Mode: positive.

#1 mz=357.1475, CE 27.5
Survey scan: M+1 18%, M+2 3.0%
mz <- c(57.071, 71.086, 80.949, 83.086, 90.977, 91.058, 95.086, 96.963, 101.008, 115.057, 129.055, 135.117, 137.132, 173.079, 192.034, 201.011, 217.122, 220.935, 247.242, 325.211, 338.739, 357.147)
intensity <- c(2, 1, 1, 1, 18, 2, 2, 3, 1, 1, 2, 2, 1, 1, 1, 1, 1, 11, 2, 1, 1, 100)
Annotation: Fragments with one fitting formula: 129.055 C6H9O3+, 95.086 C7H11+, 83.086 C6H11+, 71.086 C5H11+. It comes off at 801 s.

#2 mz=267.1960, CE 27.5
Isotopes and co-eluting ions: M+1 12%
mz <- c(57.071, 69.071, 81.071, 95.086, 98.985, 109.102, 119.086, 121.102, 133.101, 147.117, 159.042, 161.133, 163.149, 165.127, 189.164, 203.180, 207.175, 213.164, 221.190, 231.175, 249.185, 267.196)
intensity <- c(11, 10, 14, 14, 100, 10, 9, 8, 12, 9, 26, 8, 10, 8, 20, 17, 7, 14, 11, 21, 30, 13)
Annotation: The ion is C16H27O3+. (p = 0.96). It comes off at 801 s.
Peak assignments: m/z 267.196 precursor; m/z 249.185 C16H25O2+ loss of H2O; m/z 231.175 C16H23O+ loss of 2 H2O; m/z 221.190 C15H25O+ loss of CH2O2; m/z 213.164 C16H21+ loss of 3 H2O; m/z 207.175 C14H23O+ loss of C2H4O2; m/z 203.180 C15H23+ loss of CH2O2 + H2O; m/z 189.164 C14H21+ loss of C2H6O3; m/z 165.127 C11H17O+; m/z 163.149 C12H19+; m/z 161.133 C12H17+; m/z 147.117 C11H15+; m/z 133.101 C10H13+; m/z 119.086 C9H11+; m/z 109.102 C8H13+; m/z 95.086 C7H11+; m/z 81.071 C6H9+; m/z 69.071 C5H9+; m/z 57.071 C4H9+

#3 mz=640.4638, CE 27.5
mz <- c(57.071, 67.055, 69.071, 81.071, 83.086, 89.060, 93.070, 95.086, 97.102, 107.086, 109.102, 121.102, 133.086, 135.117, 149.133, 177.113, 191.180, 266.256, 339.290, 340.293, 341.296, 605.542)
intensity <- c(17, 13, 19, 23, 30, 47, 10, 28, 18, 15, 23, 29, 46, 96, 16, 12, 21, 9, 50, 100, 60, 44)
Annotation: Ion formula probably C32H66NO11+. This spectrum alone may not be enough to confirm it. (p = 0.79) The spectrum may be mixed. It comes off at 803 s.
Peak assignments: m/z 339.290 C21H39O3+; m/z 191.180 C14H23+; m/z 177.113 C8H17O4+; m/z 149.133 C11H17+; m/z 133.086 C6H13O3+; m/z 109.102 C8H13+; m/z 107.086 C8H11+; m/z 97.102 C7H13+; m/z 95.086 C7H11+; m/z 93.070 C7H9+; m/z 89.060 C4H9O2+; m/z 83.086 C6H11+; m/z 81.071 C6H9+; m/z 69.071 C5H9+; m/z 67.055 C5H7+; m/z 57.071 C4H9+

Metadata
Organism: Homo sapiens
MS platform: Thermo Q Exactive Orbitrap
Extract: hexane phase (neutral lipids)
Clinical group: healthy
Material: adipose tissue
This injection: extraction phase: HEX; sample source: Abdominal WAT; chromatography: Reversed phase; Thermo Accucore C18 (150 x 2.1mm,2.6um)
Title: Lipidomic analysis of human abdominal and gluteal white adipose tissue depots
